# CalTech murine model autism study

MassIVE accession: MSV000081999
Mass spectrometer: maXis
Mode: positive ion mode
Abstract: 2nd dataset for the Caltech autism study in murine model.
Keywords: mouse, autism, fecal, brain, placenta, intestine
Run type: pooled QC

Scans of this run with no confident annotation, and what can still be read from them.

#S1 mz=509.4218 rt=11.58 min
* 111.1171 -> 52 "C8H15+"
* 123.0848 -> 31
* 127.0759 -> 47 "C7H11O2+"
* 139.0751 -> 208 "C8H11O2+"
* 177.0934 -> 39
* 183.0360 -> 39
* 319.2980 -> 38
* 427.3616 -> 38
* 445.3712 -> 50
* 446.3584 -> 34
* 491.3292 -> 39
* 491.4103 -> 999 "C31H55O4+ (H2O lost)"
* 492.4144 -> 199
* 493.4129 -> 51
ID: Ion C31H57O5+, likely [M+H]+ of C31H56O5; structure open.

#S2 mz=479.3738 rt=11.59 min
* 89.0594 -> 238
* 125.0610 -> 136
* 153.0538 -> 474 "C8H9O3+"
* 165.0898 -> 143 "C10H13O2+"
* 177.0876 -> 172
* 279.1943 -> 259 "C17H27O3+"
* 293.2129 -> 296
* 307.2233 -> 248
* 321.2434 -> 268 "C20H33O3+"
* 391.3211 -> 193 "C25H43O3+ (C4H8O2 lost)"
* 419.3498 -> 587 "C27H47O3+ (C2H4O2 lost)"
* 420.3597 -> 174 "C27H48O3+•"
* 461.3661 -> 382
* 479.3709 -> 999 "C29H51O5+ precursor"
ID: Tentative composition C29H51O5+. This scan alone may not settle the call.
Chance of each structure for C29H50O5 [M+H]+: Homocastasterone, CCC(C(C)C)C(O)C(O)C(C)C1CCC2C3CC(=O)C4CC(O)C(O)CC4(C)C3CCC12C, p=24% | CCC(C(C)C)C(O)C(O)C(C)C1CCC2C3CC(=O)C4(O)CC(O)CCC4(C)C3CCC12C, p=8% | CC(C(O)C(O)C(C)C(C)(C)C)C1CCC2C3CC(=O)C4CC(O)C(O)CC4(C)C3CCC12C, p=3% | something else, p=65%

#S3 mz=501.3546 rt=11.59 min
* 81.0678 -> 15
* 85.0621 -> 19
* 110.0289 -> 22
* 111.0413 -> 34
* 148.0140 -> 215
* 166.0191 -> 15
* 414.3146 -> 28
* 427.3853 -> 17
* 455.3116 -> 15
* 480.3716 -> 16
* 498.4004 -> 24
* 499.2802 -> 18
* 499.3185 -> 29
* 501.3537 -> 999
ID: The ion is C29H50NaO5+. Another ion of the same compound would help confirm this.

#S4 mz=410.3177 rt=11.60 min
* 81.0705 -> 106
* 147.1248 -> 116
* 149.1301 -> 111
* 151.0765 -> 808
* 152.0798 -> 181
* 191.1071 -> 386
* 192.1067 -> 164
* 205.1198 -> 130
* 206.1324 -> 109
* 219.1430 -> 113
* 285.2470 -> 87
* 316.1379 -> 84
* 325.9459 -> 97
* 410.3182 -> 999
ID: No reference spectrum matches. No formula scored well. Fragments with one fitting formula: 81.0705 C6H9+.

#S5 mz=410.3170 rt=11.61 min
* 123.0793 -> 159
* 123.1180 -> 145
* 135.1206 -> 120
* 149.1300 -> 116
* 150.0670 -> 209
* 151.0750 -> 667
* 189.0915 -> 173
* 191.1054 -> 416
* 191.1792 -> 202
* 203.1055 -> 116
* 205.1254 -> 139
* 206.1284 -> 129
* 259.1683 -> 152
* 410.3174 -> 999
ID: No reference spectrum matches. No formula scored well.

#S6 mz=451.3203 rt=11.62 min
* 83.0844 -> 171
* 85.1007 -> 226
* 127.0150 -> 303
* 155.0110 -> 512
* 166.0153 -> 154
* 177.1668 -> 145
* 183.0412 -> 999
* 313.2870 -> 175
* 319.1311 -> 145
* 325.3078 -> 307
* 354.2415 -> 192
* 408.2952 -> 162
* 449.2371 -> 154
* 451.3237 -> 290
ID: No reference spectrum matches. No formula scored well. Fragments with one fitting formula: 85.1007 C6H13+.

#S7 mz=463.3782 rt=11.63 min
* 85.1027 -> 25
* 127.0763 -> 133
* 139.0754 -> 350 "C8H11O2+"
* 140.0811 -> 37
* 151.1134 -> 26
* 177.0921 -> 77
* 319.3006 -> 43 "C22H39O+"
* 347.3299 -> 64 "C24H43O+"
* 389.3795 -> 27
* 417.3693 -> 36
* 427.3642 -> 28
* 445.3676 -> 204 "C29H49O3+ (H2O lost)"
* 446.3695 -> 62
* 463.3791 -> 999 "C29H51O4+ precursor"
ID: The ion is C29H51O4+. This scan alone may not settle the call.
Chance of each structure for C29H50O4 [M+H]+: Alpha-Tocospiro A, CC(=O)C1(O)C(C)=C(C)C(=O)C12CCC(C)(CCCC(C)CCCC(C)CCCC(C)C)O2, p=18% | 2-(2-phenoxyethoxy)henicosanoic acid, CCCCCCCCCCCCCCCCCCCC(OCCOc1ccccc1)C(=O)O, p=10% | (3beta,22R,23R,24S)-3,22,23-Trihydroxystigmastan-6-one, CCC(C(C)C)C(O)C(O)C(C)C1CCC2C3CC(=O)C4CC(O)CCC4(C)C3CCC12C, p=6% | something else, p=66%

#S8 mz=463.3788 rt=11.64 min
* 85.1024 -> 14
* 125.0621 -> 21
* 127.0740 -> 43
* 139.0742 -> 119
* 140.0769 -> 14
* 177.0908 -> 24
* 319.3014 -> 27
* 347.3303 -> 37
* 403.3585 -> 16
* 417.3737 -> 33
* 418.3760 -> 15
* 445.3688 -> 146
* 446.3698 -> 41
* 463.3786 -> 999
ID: The ion is C29H51O4+. This scan alone may not settle the call.
